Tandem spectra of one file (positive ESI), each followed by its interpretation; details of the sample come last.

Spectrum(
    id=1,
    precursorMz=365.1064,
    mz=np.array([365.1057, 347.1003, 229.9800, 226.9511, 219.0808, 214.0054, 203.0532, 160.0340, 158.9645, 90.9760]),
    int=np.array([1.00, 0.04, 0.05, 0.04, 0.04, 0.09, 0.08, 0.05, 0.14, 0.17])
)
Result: Best ion formula, uncertain: C12H22NaO11+. A better scan would help confirm this. tR 0.4 min.

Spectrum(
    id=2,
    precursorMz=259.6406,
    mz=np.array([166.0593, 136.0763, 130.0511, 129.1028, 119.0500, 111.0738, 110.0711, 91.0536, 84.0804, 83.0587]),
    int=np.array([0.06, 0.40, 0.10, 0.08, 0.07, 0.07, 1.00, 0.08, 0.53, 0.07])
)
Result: No formula scored well. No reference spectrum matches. tR 0.6 min.

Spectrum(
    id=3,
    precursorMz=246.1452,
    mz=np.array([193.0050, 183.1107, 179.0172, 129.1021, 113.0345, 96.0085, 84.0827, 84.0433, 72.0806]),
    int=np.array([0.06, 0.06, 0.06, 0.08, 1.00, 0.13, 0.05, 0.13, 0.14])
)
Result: Best ion formula, uncertain: C10H20N3O4+. A better scan would help confirm this. tR 0.6 min.
Assigned peaks: 72.0806: C4H10N+ (C6H10N2O4 lost) | 84.0433: C4H6NO+ (C6H14N2O3 lost) | 96.0085: C4H2NO2+ (C6H18N2O2 lost) | 113.0345: C4H5N2O2+ (C6H15NO2 lost) | 129.1021: C6H13N2O+ (C4H7NO3 lost) | 183.1107: C9H15N2O2+ (CH5NO2 lost)

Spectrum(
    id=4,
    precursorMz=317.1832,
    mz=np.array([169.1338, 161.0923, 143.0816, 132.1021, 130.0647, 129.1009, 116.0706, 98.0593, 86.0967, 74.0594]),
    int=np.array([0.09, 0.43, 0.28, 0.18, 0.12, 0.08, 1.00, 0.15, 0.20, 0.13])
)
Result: Fragments with one fitting formula: 116.0706 C5H10NO2+, 86.0967 C5H12N+, 74.0594 C3H8NO+. Possible markers: 86.0967 (leucine or isoleucine immonium). Ranked ion formulas (unconfirmed): C18H25N2O3+ (100% of fragment height). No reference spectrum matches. tR 3.1 min.

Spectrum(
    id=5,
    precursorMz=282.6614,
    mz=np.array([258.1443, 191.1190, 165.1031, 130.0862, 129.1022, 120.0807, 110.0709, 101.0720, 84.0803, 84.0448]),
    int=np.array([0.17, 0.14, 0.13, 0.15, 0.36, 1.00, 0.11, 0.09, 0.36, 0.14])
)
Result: No formula scored well. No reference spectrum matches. tR 3.2 min.

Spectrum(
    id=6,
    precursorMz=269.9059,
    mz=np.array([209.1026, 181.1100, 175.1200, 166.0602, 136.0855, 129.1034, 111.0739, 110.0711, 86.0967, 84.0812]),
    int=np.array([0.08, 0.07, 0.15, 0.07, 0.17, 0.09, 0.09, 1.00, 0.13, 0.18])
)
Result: No formula scored well. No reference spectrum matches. tR 3.3 min.

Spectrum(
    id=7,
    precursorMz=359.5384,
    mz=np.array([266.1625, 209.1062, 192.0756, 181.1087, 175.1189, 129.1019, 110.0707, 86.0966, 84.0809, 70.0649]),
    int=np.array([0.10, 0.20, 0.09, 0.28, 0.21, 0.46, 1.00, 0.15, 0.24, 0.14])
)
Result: Fragments with one fitting formula: 86.0966 C5H12N+, 84.0809 C5H10N+, 70.0649 C4H8N+. Possible markers: 84.0809 (lysine or pipecolate immonium). No formula scored well. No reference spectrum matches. tR 3.3 min.

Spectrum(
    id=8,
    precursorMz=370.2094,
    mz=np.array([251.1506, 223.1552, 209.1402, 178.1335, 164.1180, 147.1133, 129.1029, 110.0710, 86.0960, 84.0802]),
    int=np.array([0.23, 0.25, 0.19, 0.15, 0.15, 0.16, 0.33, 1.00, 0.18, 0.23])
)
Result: [M+H]+ of C16H27N5O5; a weak lead is CC(C)CC(NC(=O)C(NC(=O)C(N)Cc1cnc[nH]1)C(C)O)C(=O)O or something close to it. tR 3.4 min.
Assigned peaks: 84.0802: C5H10N+ | 86.0960: C5H12N+ | 110.0710: C5H8N3+ | 129.1029: C6H13N2O+ | 147.1133: C6H15N2O2+ | 164.1180: C9H14N3+ | 178.1335: C10H16N3+ (C6H12N2O5 lost) | 251.1506: C12H19N4O2+ (C4H9NO3 lost)

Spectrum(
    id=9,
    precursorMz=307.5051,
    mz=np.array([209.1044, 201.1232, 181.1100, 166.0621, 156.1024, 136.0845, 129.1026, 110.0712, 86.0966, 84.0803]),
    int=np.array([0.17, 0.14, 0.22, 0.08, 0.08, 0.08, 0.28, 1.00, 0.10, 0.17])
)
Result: Fragments with one fitting formula: 86.0966 C5H12N+, 84.0803 C5H10N+. Possible markers: 84.0803 (lysine or pipecolate immonium). No formula scored well. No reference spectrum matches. tR 3.4 min.

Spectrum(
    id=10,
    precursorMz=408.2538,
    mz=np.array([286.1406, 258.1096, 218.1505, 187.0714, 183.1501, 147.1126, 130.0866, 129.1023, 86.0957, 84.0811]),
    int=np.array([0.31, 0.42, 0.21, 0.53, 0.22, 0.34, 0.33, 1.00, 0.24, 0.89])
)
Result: Fragments with one fitting formula: 86.0957 C5H12N+, 84.0811 C5H10N+. Possible markers: 86.0957 (leucine or isoleucine immonium), 84.0811 (lysine or pipecolate immonium). No formula scored well. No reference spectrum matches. tR 3.4 min.

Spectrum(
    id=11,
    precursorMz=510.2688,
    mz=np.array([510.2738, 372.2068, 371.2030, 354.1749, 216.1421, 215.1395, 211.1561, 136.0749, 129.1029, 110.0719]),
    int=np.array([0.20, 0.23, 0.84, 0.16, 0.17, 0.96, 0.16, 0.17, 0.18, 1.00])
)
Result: No formula scored well. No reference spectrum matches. tR 3.5 min.

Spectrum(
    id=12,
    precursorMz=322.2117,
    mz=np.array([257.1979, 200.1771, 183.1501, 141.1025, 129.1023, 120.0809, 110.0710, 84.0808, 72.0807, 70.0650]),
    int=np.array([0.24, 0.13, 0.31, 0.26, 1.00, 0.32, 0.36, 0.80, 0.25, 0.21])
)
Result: Fragments with one fitting formula: 84.0808 C5H10N+, 72.0807 C4H10N+, 70.0650 C4H8N+. Possible markers: 84.0808 (lysine or pipecolate immonium), 70.0650 (proline immonium). Ranked ion formulas (unconfirmed): C17H28N3O3+ (97% of fragment height). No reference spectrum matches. tR 3.5 min.

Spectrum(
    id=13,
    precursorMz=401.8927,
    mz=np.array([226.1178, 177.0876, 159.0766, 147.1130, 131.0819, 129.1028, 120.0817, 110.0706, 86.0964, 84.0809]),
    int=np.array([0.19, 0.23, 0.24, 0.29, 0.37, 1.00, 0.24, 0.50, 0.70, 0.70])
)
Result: Fragments with one fitting formula: 86.0964 C5H12N+, 84.0809 C5H10N+. Possible markers: 86.0964 (leucine or isoleucine immonium), 84.0809 (lysine or pipecolate immonium). No formula scored well. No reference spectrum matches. tR 3.5 min.

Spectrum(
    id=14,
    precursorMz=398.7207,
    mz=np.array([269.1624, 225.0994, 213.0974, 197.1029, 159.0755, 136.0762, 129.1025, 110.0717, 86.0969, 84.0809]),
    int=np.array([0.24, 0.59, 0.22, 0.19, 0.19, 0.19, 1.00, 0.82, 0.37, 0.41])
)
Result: Fragments with one fitting formula: 86.0969 C5H12N+, 84.0809 C5H10N+. Possible markers: 86.0969 (leucine or isoleucine immonium), 84.0809 (lysine or pipecolate immonium). No formula scored well. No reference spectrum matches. tR 3.5 min.

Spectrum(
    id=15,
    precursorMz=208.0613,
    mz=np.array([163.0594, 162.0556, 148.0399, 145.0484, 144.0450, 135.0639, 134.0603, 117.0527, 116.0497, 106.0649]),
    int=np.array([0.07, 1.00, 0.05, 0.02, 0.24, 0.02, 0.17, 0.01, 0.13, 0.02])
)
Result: Likely formula C10H9NO4 ([M+H]+, ion C10H10NO4+). Likely class: Indoles and derivatives. A better scan would help confirm this. tR 3.6 min.
Ranked candidates for C10H9NO4 [M+H]+: 2-(7-hydroxy-2-oxo-1,3-dihydroindol-3-yl)acetic acid, O=C(O)CC1C(=O)Nc2c(O)cccc21, p=12% | 2-(6-hydroxy-2-oxo-1,3-dihydroindol-3-yl)acetic acid, O=C(O)CC1C(=O)Nc2cc(O)ccc21, p=4% | 2-(5-hydroxy-2-oxo-1,3-dihydroindol-3-yl)acetic acid, O=C(O)CC1C(=O)Nc2ccc(O)cc21 (in silico), p=3% | other, p=81%
Assigned peaks: 116.0497: C8H6N+ (C2H4O4 lost) | 134.0603: C8H8NO+ (C2H2O3 lost) | 144.0450: C9H6NO+ (CH2O2 + H2O lost) | 148.0399: C8H6NO2+ (C2H4O2 lost) | 162.0556: C9H8NO2+ (CH2O2 lost)

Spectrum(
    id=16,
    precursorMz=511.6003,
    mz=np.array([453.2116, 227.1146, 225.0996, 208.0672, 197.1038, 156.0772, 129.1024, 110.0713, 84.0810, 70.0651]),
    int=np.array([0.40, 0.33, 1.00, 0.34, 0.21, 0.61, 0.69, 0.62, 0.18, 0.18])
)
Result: Fragments with one fitting formula: 84.0810 C5H10N+, 70.0651 C4H8N+. Possible markers: 84.0810 (lysine or pipecolate immonium), 70.0651 (proline immonium). No formula scored well. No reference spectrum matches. tR 3.6 min.

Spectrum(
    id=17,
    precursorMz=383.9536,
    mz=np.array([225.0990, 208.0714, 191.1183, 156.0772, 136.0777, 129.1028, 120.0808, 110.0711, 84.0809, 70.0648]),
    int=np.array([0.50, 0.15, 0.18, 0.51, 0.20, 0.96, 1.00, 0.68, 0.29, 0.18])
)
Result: Fragments with one fitting formula: 84.0809 C5H10N+, 70.0648 C4H8N+. Possible markers: 84.0809 (lysine or pipecolate immonium), 70.0648 (proline immonium). No formula scored well. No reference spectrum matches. tR 3.6 min.

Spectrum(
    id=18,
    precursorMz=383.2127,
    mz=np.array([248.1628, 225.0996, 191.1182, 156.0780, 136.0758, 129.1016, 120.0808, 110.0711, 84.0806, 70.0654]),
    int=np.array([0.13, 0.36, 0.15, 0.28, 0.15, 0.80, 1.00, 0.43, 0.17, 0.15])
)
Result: Fragments with one fitting formula: 84.0806 C5H10N+, 70.0654 C4H8N+. Possible markers: 84.0806 (lysine or pipecolate immonium). No formula scored well. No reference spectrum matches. tR 3.6 min.

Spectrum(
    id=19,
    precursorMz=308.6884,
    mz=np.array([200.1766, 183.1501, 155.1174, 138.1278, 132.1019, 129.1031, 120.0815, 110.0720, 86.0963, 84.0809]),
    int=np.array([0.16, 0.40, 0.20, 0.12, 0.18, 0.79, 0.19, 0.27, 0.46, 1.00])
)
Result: Fragments with one fitting formula: 86.0963 C5H12N+, 84.0809 C5H10N+. Possible markers: 86.0963 (leucine or isoleucine immonium), 84.0809 (lysine or pipecolate immonium). No formula scored well. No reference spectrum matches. tR 3.6 min.

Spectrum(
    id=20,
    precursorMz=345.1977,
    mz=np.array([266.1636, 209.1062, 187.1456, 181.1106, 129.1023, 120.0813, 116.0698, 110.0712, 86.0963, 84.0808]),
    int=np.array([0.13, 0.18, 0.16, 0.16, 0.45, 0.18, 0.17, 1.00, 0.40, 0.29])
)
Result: Fragments with one fitting formula: 116.0698 C5H10NO2+, 86.0963 C5H12N+, 84.0808 C5H10N+. Possible markers: 86.0963 (leucine or isoleucine immonium), 84.0808 (lysine or pipecolate immonium). No formula scored well. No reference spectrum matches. tR 3.6 min.

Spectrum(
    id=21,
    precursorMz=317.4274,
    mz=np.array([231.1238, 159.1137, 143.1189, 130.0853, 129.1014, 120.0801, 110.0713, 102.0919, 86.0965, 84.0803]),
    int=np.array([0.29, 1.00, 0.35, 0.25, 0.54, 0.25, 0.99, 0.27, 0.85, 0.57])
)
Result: Fragments with one fitting formula: 86.0965 C5H12N+, 84.0803 C5H10N+. Possible markers: 86.0965 (leucine or isoleucine immonium), 84.0803 (lysine or pipecolate immonium). No formula scored well. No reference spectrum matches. tR 3.7 min.

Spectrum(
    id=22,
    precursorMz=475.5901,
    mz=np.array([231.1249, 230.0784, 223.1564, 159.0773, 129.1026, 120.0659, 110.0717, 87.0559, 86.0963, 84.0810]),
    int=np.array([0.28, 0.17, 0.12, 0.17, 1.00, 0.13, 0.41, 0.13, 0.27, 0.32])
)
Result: Fragments with one fitting formula: 87.0559 C3H7N2O+, 86.0963 C5H12N+, 84.0810 C5H10N+. Possible markers: 84.0810 (lysine or pipecolate immonium). No formula scored well. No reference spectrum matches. tR 3.7 min.

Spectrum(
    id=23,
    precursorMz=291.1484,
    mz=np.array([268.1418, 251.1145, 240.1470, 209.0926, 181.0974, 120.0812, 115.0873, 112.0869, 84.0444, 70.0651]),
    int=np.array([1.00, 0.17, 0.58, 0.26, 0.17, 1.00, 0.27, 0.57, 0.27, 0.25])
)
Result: Fragments with one fitting formula: 115.0873 C5H11N2O+, 70.0651 C4H8N+. Possible markers: 70.0651 (proline immonium). No formula scored well. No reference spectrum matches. tR 3.7 min.

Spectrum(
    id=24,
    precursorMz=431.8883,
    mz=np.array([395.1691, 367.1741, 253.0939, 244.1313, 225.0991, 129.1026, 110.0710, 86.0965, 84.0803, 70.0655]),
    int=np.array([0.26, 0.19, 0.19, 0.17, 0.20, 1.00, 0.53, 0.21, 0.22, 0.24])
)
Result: Fragments with one fitting formula: 86.0965 C5H12N+, 84.0803 C5H10N+, 70.0655 C4H8N+. Possible markers: 86.0965 (leucine or isoleucine immonium), 84.0803 (lysine or pipecolate immonium), 70.0655 (proline immonium). No formula scored well. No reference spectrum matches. tR 3.7 min.

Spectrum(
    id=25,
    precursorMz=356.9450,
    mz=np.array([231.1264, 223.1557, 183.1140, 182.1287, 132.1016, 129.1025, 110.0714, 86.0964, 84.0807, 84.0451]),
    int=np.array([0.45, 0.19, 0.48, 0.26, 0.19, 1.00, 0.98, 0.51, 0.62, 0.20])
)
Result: Fragments with one fitting formula: 86.0964 C5H12N+, 84.0807 C5H10N+, 84.0451 C4H6NO+. Possible markers: 86.0964 (leucine or isoleucine immonium), 84.0807 (lysine or pipecolate immonium), 84.0451 (glutamate or glutamine fragment). No formula scored well. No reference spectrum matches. tR 3.7 min.

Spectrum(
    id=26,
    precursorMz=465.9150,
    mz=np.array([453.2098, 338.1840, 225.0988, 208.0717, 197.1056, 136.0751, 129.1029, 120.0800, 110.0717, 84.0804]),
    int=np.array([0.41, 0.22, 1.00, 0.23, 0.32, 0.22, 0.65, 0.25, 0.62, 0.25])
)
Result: Fragments with one fitting formula: 84.0804 C5H10N+. Possible markers: 84.0804 (lysine or pipecolate immonium). No formula scored well. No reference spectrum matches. tR 3.7 min.

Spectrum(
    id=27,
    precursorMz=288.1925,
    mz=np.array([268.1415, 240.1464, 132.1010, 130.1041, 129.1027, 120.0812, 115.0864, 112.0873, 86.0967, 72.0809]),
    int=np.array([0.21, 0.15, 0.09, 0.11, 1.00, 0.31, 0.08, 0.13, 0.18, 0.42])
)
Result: Best ion formula, uncertain: C13H26N3O4+. Likely class: Carboxylic acids and derivatives. tR 3.7 min.
Ranked candidates for C13H25N3O4 [M+H]+: Gly-Val-Ile, CCC(C)C(NC(=O)C(NC(=O)CN)C(C)C)C(=O)O, p=15% | Gly-Val-Leu, CC(C)CC(NC(=O)C(NC(=O)CN)C(C)C)C(=O)O, p=7% | Val-Gly-Ile, CCC(C)C(NC(=O)CNC(=O)C(N)C(C)C)C(=O)O, p=4% | other, p=74%
Assigned peaks: 72.0809: C4H10N+ | 86.0967: C5H12N+ | 112.0873: C5H10N3+ (C8H16O4 lost) | 115.0864: C5H11N2O+ (C8H15NO3 lost) | 120.0812: C8H10N+ (C5H16N2O4 lost) | 129.1027: C6H13N2O+ (C7H13NO3 lost) | 132.1010: C6H14NO2+ (C7H12N2O2 lost)

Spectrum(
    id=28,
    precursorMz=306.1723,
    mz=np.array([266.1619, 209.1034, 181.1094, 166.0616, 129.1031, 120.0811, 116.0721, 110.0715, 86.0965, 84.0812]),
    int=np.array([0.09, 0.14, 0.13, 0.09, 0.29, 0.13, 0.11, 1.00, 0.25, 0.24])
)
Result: Fragments with one fitting formula: 116.0721 C5H10NO2+, 86.0965 C5H12N+, 84.0812 C5H10N+. Possible markers: 86.0965 (leucine or isoleucine immonium), 84.0812 (lysine or pipecolate immonium). No formula scored well. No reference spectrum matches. tR 3.8 min.

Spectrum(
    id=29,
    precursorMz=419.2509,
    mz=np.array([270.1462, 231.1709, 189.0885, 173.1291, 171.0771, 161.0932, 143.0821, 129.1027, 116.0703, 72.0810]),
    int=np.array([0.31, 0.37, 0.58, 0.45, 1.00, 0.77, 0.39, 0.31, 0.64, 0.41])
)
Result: [M+H]+ of C18H34N4O7; a weak lead is CC(C)CC(NC(=O)C(NC(=O)C(NC(=O)C(N)CO)C(C)O)C(C)C)C(=O)O or something close to it. Likely class: Carboxylic acids and derivatives. tR 3.9 min.
Ranked candidates for C18H34N4O7 [M+H]+: CC(C)CC(NC(=O)C(NC(=O)C(NC(=O)C(N)CO)C(C)O)C(C)C)C(=O)O, p=22% | CCC(C)C(NC(=O)C(NC(=O)C(NC(=O)C(N)CO)C(C)O)C(C)C)C(=O)O (in silico), p=4% | other, p=74%
Assigned peaks: 72.0810: C4H10N+ | 116.0703: C5H10NO2+ | 129.1027: C6H13N2O+ | 143.0821: C6H11N2O2+ | 161.0932: C6H13N2O3+ | 171.0771: C7H11N2O3+ | 173.1291: C8H17N2O2+ | 231.1709: C11H23N2O3+ (C7H12N2O4 lost)

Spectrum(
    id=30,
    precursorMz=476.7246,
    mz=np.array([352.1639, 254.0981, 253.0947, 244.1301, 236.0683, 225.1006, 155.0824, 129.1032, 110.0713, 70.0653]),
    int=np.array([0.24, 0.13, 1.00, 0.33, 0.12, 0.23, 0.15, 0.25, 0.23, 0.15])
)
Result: Fragments with one fitting formula: 70.0653 C4H8N+. No formula scored well. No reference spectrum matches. tR 3.9 min.

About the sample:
Source: Rattus norvegicus
MS platform: impact
Preparation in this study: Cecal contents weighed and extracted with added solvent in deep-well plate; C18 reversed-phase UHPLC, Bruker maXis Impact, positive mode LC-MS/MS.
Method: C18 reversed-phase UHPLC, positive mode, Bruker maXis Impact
Material: cecal content
Repository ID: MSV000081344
